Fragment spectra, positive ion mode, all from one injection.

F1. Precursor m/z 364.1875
105.0272:6 116.0458:5[C3H6N3O2+] 116.0698:100[C5H10NO2+] 117.0727:9 120.0833:21 121.0875:5 159.0941:7 164.0811:5[C8H10N3O+] 176.0319:5 176.1080:15 177.1062:5 185.0811:12[C9H13O4+] 186.0843:5 210.0161:5 217.1048:5 221.1286:33[C12H17N2O2+] 222.1858:6[C14H24NO+] 249.1219:28 250.1376:6 254.1894:5 346.1828:5 347.1780:5
ID: C18H26N3O5+; most likely C18H25N3O5 as [M+H]+. No structure assigned. A better scan would help confirm this. RT 1.9 min.
Structure candidates for C18H25N3O5 [M+H]+, most likely first: 14% Thr-Phe-Pro, CC(O)C(N)C(=O)NC(Cc1ccccc1)C(=O)N1CCCC1C(=O)O; 10% Phe-Thr-Pro, CC(O)C(NC(=O)C(N)Cc1ccccc1)C(=O)N1CCCC1C(=O)O; 76% none of these

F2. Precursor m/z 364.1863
116.0710:100[C5H10NO2+] 120.0799:58[C8H10N+] 142.0874:5 159.0933:5 176.1052:36 177.1111:9 181.0517:7 185.0833:5 186.0894:17 217.1170:14 218.1191:7 221.1000:6 221.1278:37[C12H17N2O2+] 222.1328:10 227.0993:8 248.0920:5[C13H14NO4+] 249.1229:56[C13H17N2O3+] 250.1307:14[C13H18N2O3+•] 346.1749:13[C18H24N3O4+ loss of H2O] 347.1787:6 348.1756:5 364.1863:10[C18H26N3O5+ precursor]
ID: [M+H]+ of C18H25N3O5; probably Phe-Thr-Pro, CC(O)C(NC(=O)C(N)Cc1ccccc1)C(=O)N1CCCC1C(=O)O or a near isomer. Likely class: Carboxylic acids and derivatives. RT 1.9 min.
Structure candidates for C18H25N3O5 [M+H]+, most likely first: 71% Phe-Thr-Pro, CC(O)C(NC(=O)C(N)Cc1ccccc1)C(=O)N1CCCC1C(=O)O; 29% none of these

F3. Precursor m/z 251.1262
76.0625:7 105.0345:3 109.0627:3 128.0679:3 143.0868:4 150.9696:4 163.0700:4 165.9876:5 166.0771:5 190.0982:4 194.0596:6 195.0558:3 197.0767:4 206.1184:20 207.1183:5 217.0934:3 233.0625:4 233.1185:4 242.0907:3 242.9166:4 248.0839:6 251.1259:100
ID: Ion formula probably C12H20NaO4+. A better scan would help confirm this. RT 1.9 min.

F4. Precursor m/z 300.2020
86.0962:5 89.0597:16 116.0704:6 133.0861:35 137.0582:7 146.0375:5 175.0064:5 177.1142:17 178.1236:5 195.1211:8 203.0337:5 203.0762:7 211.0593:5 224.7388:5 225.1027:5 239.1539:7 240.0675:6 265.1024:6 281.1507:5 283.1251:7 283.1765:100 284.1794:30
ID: Ion formula probably C12H30NO7+. A better scan would help confirm this. RT 1.8 min.

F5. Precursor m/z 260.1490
100.0404:15 101.0434:5 116.0694:4 118.0506:12[C4H8NO3+] 120.0796:6 146.0453:100[C5H8NO4+] 147.0461:7 214.1455:10 215.1622:4 260.1489:23[C12H22NO5+ precursor]
ID: C12H22NO5+; most likely C12H21NO5 as [M+H]+. No structure assigned. A better scan would help confirm this. RT 1.9 min.

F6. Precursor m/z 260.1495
100.0405:33 116.0703:10[C5H10NO2+] 118.0493:14[C4H8NO3+] 142.1219:4[C8H16NO+] 146.0446:100[C5H8NO4+] 147.0424:6 182.0862:4 211.0561:5 214.1451:14 241.1515:4 260.1518:26[C12H22NO5+ precursor]
ID: The ion is C12H22NO5+. A better scan would help confirm this. RT 1.9 min.

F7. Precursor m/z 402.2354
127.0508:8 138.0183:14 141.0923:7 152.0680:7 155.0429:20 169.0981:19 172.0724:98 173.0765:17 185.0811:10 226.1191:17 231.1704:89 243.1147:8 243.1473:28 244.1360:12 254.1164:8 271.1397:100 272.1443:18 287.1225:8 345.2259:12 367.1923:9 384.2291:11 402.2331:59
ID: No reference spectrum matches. Formula: undetermined. RT 2.0 min.

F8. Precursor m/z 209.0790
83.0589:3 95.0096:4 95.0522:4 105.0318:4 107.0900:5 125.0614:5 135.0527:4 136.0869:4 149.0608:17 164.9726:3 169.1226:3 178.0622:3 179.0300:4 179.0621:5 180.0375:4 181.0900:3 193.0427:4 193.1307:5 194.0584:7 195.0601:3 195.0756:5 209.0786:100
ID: Ion formula probably C9H14NaO4+. A better scan would help confirm this. RT 2.0 min.

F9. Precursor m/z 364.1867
116.0703:100[C5H10NO2+] 120.0806:28[C8H10N+] 176.1074:20[C11H14NO+] 186.0898:5 217.1197:6 221.1285:30[C12H17N2O2+] 222.1288:4 249.1225:57[C13H17N2O3+] 250.1282:7 299.1089:5 346.1743:8 364.1843:11[C18H26N3O5+ precursor]
ID: [M+H]+ of C18H25N3O5; probably Phe-Thr-Pro, CC(O)C(NC(=O)C(N)Cc1ccccc1)C(=O)N1CCCC1C(=O)O or a near isomer. Likely class: Carboxylic acids and derivatives. RT 1.9 min.
Structure candidates for C18H25N3O5 [M+H]+, most likely first: 71% Phe-Thr-Pro, CC(O)C(NC(=O)C(N)Cc1ccccc1)C(=O)N1CCCC1C(=O)O; 29% none of these

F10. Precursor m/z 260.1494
100.0379:39 116.0644:8 118.0497:13[C4H8NO3+] 120.0797:19[C8H10N+] 146.0440:100[C5H8NO4+] 147.0527:10 148.0594:6[C5H10NO4+] 149.0112:7 160.0615:7 174.0591:10 199.1063:6 205.0972:9 206.0873:7 214.1152:7 214.1440:17[C11H20NO3+ loss of CH2O2] 215.1494:8 224.1121:8 232.1059:8 237.0584:8 242.1721:10 248.1333:10 260.1487:69[C12H22NO5+ precursor]
ID: Ion formula probably C12H22NO5+. Likely class: Carboxylic acids and derivatives. RT 1.8 min.

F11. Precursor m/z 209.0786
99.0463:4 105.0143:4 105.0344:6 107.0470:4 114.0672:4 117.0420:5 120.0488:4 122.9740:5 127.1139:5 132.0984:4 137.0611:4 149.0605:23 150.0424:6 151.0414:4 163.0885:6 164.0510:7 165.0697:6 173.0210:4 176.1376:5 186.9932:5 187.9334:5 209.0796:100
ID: Ion formula probably C9H14NaO4+. A better scan would help confirm this. RT 2.0 min.

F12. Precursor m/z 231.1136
91.0507:10[C2H7N2O2+] 121.9794:7 130.0641:10[C9H8N+] 135.0885:8 143.0708:15 144.0650:9 151.0400:8 154.0649:14[C11H8N+ loss of C2H7NO2] 156.0840:7 157.0874:9 158.0965:100[C11H12N+ loss of C2H3NO2] 159.0743:7 168.0799:25[C12H10N+ loss of CH5NO2] 169.0865:15 182.0841:7 188.0731:23 213.1097:22 214.0845:32 215.0268:8 216.0866:7 217.0309:10 231.1122:78[C13H15N2O2+ precursor]
ID: Ion formula probably C13H15N2O2+. RT 1.8 min.
Structure candidates for C13H14N2O2 [M+H]+, most likely first: 15% Tetrahydroharman-3-carboxylic acid, CC1NC(C(=O)O)Cc2c1[nH]c1ccccc21; 85% none of these

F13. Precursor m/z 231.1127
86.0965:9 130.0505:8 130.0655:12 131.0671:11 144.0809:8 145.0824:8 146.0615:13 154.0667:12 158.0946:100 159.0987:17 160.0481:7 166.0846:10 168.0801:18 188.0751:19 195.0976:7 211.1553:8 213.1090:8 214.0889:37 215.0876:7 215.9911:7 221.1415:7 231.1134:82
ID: The ion is C13H15N2O2+. A better scan would help confirm this. RT 1.8 min.

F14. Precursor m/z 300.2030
89.0602:34[C4H9O2+] 105.0316:6 133.0863:20[C6H13O3+] 135.0452:5 137.0608:11 157.1364:4 177.1132:22 195.1201:5 221.1394:4 253.2581:5 257.2461:4 283.1760:100[C12H27O7+ loss of NH3] 284.1803:9 300.2032:9[C12H30NO7+ precursor]
ID: [M+NH4]+ of C12H26O7; best candidate, uncertain: Hexaethylene glycol, OCCOCCOCCOCCOCCOCCO. A better scan would help confirm this. RT 1.8 min.
Structure candidates for C12H26O7 [M+NH4]+, most likely first: 54% Hexaethylene glycol, OCCOCCOCCOCCOCCOCCO; 46% none of these

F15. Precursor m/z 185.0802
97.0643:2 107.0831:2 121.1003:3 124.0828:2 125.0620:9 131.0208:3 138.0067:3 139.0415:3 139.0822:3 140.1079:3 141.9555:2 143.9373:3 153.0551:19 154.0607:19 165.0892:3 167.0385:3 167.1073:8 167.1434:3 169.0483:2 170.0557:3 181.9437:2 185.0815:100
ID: [M+H]+ of C9H12O4; best candidate, uncertain: 3,4,5-Trimethoxyphenol, COc1cc(O)cc(OC)c1OC. RT 1.9 min.

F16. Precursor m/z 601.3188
127.0409:10[C9H5N+•] 157.0964:13[C7H13N2O2+] 171.1160:13[C13H15+] 185.0943:15[C11H11N3+•] 185.1653:13[C10H21N2O+] 213.1606:17 256.1271:13 257.1333:10 284.1480:9 285.1672:28[C11H21N6O3+] 302.1358:37 303.1393:11 326.1740:8[C20H24NO3+] 337.1096:25[C9H17N6O8+] 365.1332:19[C17H21N2O7+] 389.1642:40 390.1786:10[C20H26N2O6+•] 391.1928:8[C14H27N6O7+] 426.1990:7[C18H28N5O7+] 524.8051:7 541.2566:8 601.3176:100[C26H45N6O10+ precursor]
ID: Ion formula probably C26H45N6O10+. RT 1.9 min.
Structure candidates for C26H44N6O10 [M+H]+, most likely first: 21% CC(C)CC(NC(=O)C(N)C(C)C)C(=O)NC(CO)C(=O)N1CCCC1C(=O)NC(C)C(=O)NC(CC(=O)O)C(=O)O; 79% none of these

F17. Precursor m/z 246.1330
86.0232:23[C3H4NO2+] 86.0953:7 91.0579:8 99.0803:17[C6H11O+] 100.0757:5[C5H10NO+] 104.0362:6 129.1045:7 130.0466:10 132.0291:100[C4H6NO4+] 136.0731:14 146.0841:8 156.0899:6 161.0269:6 165.0582:8 168.8794:9 187.1039:8 194.1560:6 200.1281:41[C10H18NO3+ loss of CH2O2] 210.1490:9 230.9878:7 236.1106:9 238.1214:7
ID: C11H20NO5+; most likely C11H19NO5 as [M+H]+. No structure assigned. Likely class: Carboxylic acids and derivatives. RT 1.8 min.

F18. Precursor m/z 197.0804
93.0694:6[C7H9+] 95.0504:10 104.0308:7 111.0135:6 121.0650:7[C8H9O+ loss of C2H4O3] 125.0597:21[C7H9O2+ loss of C3H4O2] 137.0599:6[C8H9O2+ loss of C2H4O2] 137.1044:8 141.0456:7 147.0199:6 149.0580:14 151.0397:100[C8H7O3+ loss of C2H6O] 151.0716:8 152.0408:11 161.1377:6 168.0490:7 179.0705:17[C10H11O3+ loss of H2O] 179.1065:19 181.0842:21 184.1205:6 193.1325:7 197.0815:74[C10H13O4+ precursor]
ID: C10H13O4+; most likely C10H12O4 as [M+H]+. No structure assigned. RT 1.9 min.

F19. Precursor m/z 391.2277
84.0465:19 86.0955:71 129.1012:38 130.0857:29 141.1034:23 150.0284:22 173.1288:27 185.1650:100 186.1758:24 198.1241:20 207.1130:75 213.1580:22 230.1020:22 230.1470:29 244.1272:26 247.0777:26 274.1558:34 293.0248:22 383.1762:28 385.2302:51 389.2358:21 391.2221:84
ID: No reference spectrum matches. Formula: undetermined. RT 1.8 min.

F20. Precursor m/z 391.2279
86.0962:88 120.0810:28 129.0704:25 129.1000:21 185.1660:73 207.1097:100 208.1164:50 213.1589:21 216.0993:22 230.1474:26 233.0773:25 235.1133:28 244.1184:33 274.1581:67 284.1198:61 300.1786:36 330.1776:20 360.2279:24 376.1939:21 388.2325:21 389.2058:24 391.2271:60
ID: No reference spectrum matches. Formula: undetermined. Small ions: 129.0704 C10H9+, 120.0810 C8H10N+, 86.0962 C5H12N+. RT 1.9 min.

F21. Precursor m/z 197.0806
81.0720:4 121.0260:6 125.0601:18[C7H9O2+ loss of C3H4O2] 135.0357:6 136.1219:4 149.0065:5 149.0562:4 151.0138:5 151.0391:100[C8H7O3+ loss of C2H6O] 151.0769:7 155.0701:4[C8H11O3+ loss of C2H2O] 155.1077:5 161.0653:4 179.0702:28[C10H11O3+ loss of H2O] 181.0869:5 181.1207:6 197.0803:92[C10H13O4+ precursor]
ID: C10H13O4+; most likely C10H12O4 as [M+H]+. No structure assigned. RT 2.0 min.

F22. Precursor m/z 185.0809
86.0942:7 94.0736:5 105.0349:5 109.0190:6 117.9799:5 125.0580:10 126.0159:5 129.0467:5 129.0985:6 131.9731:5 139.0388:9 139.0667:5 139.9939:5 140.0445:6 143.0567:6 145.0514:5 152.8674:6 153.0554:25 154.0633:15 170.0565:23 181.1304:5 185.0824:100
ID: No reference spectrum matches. Formula: undetermined. Precursor loses CH4O to 153.0554, C2H6O to 139.0388. Small ions: 139.0388 C7H7O3+. RT 1.9 min.

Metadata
Organism: Homo sapiens
Acquired on: maXis
Material: feces
Study: Danone fermentation study
